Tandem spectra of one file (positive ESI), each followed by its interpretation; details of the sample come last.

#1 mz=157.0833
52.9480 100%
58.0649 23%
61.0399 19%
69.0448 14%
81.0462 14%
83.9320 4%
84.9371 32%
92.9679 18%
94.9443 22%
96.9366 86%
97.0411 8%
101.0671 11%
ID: Likely inorganic or metal-containing ion. Estimated probability 0.80.

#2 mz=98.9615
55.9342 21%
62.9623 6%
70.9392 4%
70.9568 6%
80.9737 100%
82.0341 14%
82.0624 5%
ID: Likely inorganic or metal-containing ion. Estimated probability 0.80.

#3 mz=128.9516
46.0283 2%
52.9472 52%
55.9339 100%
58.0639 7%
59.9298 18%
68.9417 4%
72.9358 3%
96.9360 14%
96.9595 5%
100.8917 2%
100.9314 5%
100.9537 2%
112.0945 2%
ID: Likely inorganic or metal-containing ion. Estimated probability 0.80.

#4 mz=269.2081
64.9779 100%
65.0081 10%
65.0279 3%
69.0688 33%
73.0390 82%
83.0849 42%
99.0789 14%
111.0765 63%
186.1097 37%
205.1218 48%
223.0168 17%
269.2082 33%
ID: Small ions: 69.0688 C5H9+. Formula: undetermined. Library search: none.

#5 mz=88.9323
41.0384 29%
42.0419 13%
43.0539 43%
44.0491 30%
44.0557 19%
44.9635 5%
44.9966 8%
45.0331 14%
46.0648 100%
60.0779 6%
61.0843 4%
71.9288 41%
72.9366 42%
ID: Likely iron adduct ion: FeHO2+. Estimated probability 0.97.

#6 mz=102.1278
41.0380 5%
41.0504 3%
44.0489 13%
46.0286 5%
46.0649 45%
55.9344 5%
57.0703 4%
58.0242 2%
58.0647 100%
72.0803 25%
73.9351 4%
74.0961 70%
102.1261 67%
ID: Losses from the precursor: C2H4 to 74.0961, C4H8 to 46.0649. [M+H]+ of C6H15N, probably Triethylamine, CCN(CC)CC. Class: Organonitrogen compounds. Estimated probability 0.80.
Chance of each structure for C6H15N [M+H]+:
- Triethylamine, CCN(CC)CC 0.80
- other 0.20

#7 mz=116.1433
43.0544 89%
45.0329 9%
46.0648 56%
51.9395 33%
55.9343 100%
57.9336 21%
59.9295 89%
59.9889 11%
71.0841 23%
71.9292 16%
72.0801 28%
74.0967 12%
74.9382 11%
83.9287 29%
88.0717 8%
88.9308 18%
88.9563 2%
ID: Losses from the precursor: C3H6 to 74.0967. Main product ions: 46.0648 C2H8N+, 43.0544 C3H7+. Ion C7H18N+, likely [M+H]+ of C7H17N; structure open. Much of the strong signal is not assigned to this ion.

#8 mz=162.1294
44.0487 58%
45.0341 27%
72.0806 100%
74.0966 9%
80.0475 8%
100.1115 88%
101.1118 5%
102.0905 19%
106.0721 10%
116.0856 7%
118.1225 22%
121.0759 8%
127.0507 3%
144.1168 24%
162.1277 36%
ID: Small ions: 100.1115 C6H14N+, 74.0966 C4H12N+, 72.0806 C4H10N+, 44.0487 C2H6N+. Formula: undetermined. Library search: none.

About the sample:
Source: Homo sapiens
Mass spectrometer: 6545 Q-TOF LC/MS
Study: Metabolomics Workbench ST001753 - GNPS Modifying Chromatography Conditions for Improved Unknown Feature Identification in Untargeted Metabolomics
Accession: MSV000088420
